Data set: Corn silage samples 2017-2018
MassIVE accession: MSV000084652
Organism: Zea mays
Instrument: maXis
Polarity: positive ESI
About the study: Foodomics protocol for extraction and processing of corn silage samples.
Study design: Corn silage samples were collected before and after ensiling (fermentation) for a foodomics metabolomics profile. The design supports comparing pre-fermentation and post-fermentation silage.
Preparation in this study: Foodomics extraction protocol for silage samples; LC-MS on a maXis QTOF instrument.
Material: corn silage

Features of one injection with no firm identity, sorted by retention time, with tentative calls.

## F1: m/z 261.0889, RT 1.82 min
**DOMINANT (50-100%)** 170.0614 [C11H8NO+ (C2H5NO3 lost)]
**MAJOR (15-50%)** 188.0718 [C11H10NO2+ (C2H3NO2 lost)]; 142.0665 [C10H8N+ (C3H5NO4 lost)]
**MINOR (4-15%)** 171.0642; 170.0981 [C12H12N+ (CHNO4 lost)]; 145.0773 [C9H9N2+ (C4H4O4 lost)]; 184.0778 [C12H10NO+ (CH3NO3 lost)]; 146.0617 [C9H8NO+ (C4H5NO3 lost)]; 144.0815 [C10H10N+ (C3H3NO4 lost)]
**TRACE (0-4%)** 156.0816; 120.0818; 118.0659; 143.0712; 115.0562; 155.0742; 160.0778; 189.0764; 132.0809
Tentatively O=C(O)C1Cc2c([nH]c3ccccc23)C(C(=O)O)N1 (C13H12N2O4, [M+H]+). Confidence 0.57.
Candidates for C13H12N2O4 [M+H]+, with the chance of each: 0.57 O=C(O)C1Cc2c([nH]c3ccccc23)C(C(=O)O)N1; 0.43 something else

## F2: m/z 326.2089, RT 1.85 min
**DOMINANT (50-100%)** 213.1254 [C10H17N2O3+ (C6H11NO lost)]
**MAJOR (15-50%)** 70.0663 [C4H8N+]; 116.0717 [C5H10NO2+]
**MINOR (4-15%)** 86.0986; 214.1276; 183.1519 [C10H19N2O+ (C6H9NO3 lost)]; 211.1434; 98.0614 [C5H8NO+]
**TRACE (0-4%)** 126.0571; 184.1527; 71.0702
Tentatively Ile-Pro-Pro, CCC(C)C(N)C(=O)N1CCCC1C(=O)N1CCCC1C(=O)O or a related isomer (C16H27N3O4, [M+H]+). Likely class: Polypeptides. Confidence 0.52.
Candidates for C16H27N3O4 [M+H]+, with the chance of each: 0.34 Ile-Pro-Pro, CCC(C)C(N)C(=O)N1CCCC1C(=O)N1CCCC1C(=O)O; 0.30 Leu-Pro-Pro, CC(C)CC(N)C(=O)N1CCCC1C(=O)N1CCCC1C(=O)O; 0.36 something else

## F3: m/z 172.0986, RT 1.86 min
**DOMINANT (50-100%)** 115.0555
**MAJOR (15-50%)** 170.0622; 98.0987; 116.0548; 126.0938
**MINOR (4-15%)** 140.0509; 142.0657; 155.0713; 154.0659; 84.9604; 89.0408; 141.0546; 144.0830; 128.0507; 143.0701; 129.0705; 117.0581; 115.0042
Ion formula probably C8H14NO3+. The call may need more than this one scan. Some main peaks are unassigned, so the spectrum may be mixed.

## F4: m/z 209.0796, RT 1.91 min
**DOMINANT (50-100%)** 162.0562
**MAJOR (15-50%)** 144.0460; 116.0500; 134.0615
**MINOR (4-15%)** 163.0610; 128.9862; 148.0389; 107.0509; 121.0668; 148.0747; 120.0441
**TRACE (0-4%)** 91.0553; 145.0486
By mass alone: 116.0500 C8H6N+.

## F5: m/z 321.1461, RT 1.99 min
**DOMINANT (50-100%)** 144.0820 [C10H10N+ (C6H11NO5 lost)]; 188.0715 [C11H10NO2+ (C5H11NO3 lost)]
**MAJOR (15-50%)** 168.0834 [C12H10N+ (C4H11NO5 lost)]; 158.0964; 146.0598; 301.1198; 156.0805
**MINOR (4-15%)** 211.0903; 170.0966; 255.1112 [C12H17NO5+•]; 199.0876 [C12H11N2O+ (C4H10O4 lost)]; 194.0940; 169.0838; 182.0959 [C10H14O3+•]; 145.0852; 230.1175; 319.1275; 229.0967
Ion C16H21N2O5+, likely [M+H]+ of C16H20N2O5; structure open. Confidence 0.85.
Candidates for C16H20N2O5 [M+H]+, with the chance of each: 0.19 O=C(O)C1Cc2c([nH]c3ccccc23)C(CC(O)C(O)CO)N1 (in silico); 0.81 something else

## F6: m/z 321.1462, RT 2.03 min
**DOMINANT (50-100%)** 144.0816 [C10H10N+ (C6H11NO5 lost)]
**MAJOR (15-50%)** 255.1154 [C15H15N2O2+ (CH6O3 lost)]; 301.1192; 188.0714 [C11H10NO2+ (C5H11NO3 lost)]; 229.0968 [C10H15NO5+•]; 168.0814 [C12H10N+ (C4H11NO5 lost)]; 319.1296; 211.0864 [C10H13NO4+•]; 199.0902
**MINOR (4-15%)** 146.0610 [C9H8NO+ (C7H13NO4 lost)]; 151.0381; 156.0841; 171.0923 [C11H11N2+ (C5H10O5 lost)]; 184.1080; 130.0648; 194.0983 [C14H12N+ (C2H9NO5 lost)]; 158.0970 [C11H12N+ (C5H9NO5 lost)]; 169.0768 [C11H9N2+ (C5H12O5 lost)]
Ion formula probably C16H21N2O5+. Confidence 0.55.

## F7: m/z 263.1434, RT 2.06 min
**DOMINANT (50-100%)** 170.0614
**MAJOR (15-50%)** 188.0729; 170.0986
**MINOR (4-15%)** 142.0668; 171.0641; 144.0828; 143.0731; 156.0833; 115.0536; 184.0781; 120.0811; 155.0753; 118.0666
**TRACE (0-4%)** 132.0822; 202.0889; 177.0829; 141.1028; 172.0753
Unassigned.

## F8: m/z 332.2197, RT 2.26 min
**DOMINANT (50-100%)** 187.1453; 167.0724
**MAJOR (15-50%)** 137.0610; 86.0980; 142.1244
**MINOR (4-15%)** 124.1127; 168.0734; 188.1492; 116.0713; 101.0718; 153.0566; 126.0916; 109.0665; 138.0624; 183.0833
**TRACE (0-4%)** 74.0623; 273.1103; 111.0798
Ranked ion formulas (unconfirmed): C15H30N3O5+ (74% of fragment height). By mass alone: 153.0566 C8H9O3+, 142.1244 C8H16NO+, 124.1127 C8H14N+, 116.0713 C5H10NO2+, 101.0718 C4H9N2O+, 86.0980 C5H12N+. Possible markers: 86.0980 (leucine or isoleucine immonium).
